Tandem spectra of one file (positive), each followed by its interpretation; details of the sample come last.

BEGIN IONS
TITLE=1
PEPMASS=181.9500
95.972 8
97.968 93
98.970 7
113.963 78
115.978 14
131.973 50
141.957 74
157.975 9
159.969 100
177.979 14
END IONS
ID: Reads as inorganic or metal-containing ion. tR 15.0 min.

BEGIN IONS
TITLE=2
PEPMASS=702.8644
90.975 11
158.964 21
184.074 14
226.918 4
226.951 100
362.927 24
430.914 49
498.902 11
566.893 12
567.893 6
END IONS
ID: Likely salt cluster ion: C10H6O16F6Na9+. tR 14.7 min.

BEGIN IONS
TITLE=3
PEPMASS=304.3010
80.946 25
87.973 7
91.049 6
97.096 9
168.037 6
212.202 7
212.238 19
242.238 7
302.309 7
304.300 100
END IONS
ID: Best ion formula, uncertain: C21H38N+. A better scan would help confirm this. tR 14.4 min.

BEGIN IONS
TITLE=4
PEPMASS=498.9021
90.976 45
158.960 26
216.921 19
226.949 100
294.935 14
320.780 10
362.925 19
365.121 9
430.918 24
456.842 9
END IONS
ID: Reads as inorganic or metal-containing ion. A better scan would help confirm this. tR 14.6 min.

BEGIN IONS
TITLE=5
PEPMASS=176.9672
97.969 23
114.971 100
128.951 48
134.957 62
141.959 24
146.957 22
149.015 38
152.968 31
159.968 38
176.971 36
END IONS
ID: Mass differences fit CH2O to 146.957, C2H2O to 134.957. tR 15.0 min.

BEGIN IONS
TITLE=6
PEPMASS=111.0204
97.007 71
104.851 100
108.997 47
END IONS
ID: Likely formula C2H7O3P ([M+H]+, ion C2H8O3P+). tR 14.4 min.

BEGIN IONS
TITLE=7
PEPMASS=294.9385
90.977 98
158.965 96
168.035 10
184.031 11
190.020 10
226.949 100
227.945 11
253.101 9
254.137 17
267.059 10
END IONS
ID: Likely salt cluster ion: C4O4F6Na3+. tR 14.5 min.

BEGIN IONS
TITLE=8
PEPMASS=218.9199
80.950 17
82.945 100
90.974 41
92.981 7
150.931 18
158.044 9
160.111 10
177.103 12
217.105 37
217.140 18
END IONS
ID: Reads as inorganic or metal-containing ion. tR 14.3 min.

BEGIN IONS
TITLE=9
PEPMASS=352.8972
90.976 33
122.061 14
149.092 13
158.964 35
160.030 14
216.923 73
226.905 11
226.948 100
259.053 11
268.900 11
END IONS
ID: Reads as inorganic or metal-containing ion. A better scan would help confirm this. tR 13.6 min.

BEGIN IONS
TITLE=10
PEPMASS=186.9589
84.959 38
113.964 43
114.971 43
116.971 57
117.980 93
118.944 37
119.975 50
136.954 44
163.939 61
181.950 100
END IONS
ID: Reads as inorganic or metal-containing ion. tR 15.0 min.

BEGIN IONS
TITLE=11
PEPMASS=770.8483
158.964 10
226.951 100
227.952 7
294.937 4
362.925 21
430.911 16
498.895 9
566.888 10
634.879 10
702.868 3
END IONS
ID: Likely salt cluster ion: C11H7O18F6Na10+. A better scan would help confirm this. tR 14.7 min.

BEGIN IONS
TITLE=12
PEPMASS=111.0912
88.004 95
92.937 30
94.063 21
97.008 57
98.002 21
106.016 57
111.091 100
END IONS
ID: Best ion formula, uncertain: C6H11N2+. The call may need more than this one scan. tR 14.0 min.

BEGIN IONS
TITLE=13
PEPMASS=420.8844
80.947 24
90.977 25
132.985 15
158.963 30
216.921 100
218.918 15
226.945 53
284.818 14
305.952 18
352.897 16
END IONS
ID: Reads as inorganic or metal-containing ion. A better scan would help confirm this. tR 13.8 min.

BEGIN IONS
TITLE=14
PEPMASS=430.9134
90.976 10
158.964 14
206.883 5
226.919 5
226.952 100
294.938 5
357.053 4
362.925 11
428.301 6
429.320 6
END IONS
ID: Reads as inorganic or metal-containing ion. tR 14.2 min.

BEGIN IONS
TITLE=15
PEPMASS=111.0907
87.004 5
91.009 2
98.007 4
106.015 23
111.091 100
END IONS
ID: Best ion formula, uncertain: C6H11N2+. tR 14.6 min.

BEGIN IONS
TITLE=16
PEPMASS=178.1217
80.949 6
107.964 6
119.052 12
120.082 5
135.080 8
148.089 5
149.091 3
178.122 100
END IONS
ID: Best ion formula, uncertain: C11H16NO+. A better scan would help confirm this. tR 13.2 min.

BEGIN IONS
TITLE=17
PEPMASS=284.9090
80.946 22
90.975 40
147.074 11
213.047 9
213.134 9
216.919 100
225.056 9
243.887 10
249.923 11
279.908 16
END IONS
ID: Best ion formula, uncertain: C8HN2O4S3+. tR 13.3 min.

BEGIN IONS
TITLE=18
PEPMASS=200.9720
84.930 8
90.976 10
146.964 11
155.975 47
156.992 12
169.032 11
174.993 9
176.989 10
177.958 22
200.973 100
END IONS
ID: Reads as inorganic or metal-containing ion. A better scan would help confirm this. tR 14.7 min.

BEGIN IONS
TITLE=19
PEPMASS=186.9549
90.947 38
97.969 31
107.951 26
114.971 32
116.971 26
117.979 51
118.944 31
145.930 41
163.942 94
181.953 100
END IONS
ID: Reads as inorganic or metal-containing ion. tR 15.0 min.

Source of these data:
Organism: Mus musculus
Instrument: Bruker impact HD (Q-TOF)
Study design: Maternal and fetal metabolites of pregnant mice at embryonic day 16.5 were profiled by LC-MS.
Time: embryonic day 16.5
Project: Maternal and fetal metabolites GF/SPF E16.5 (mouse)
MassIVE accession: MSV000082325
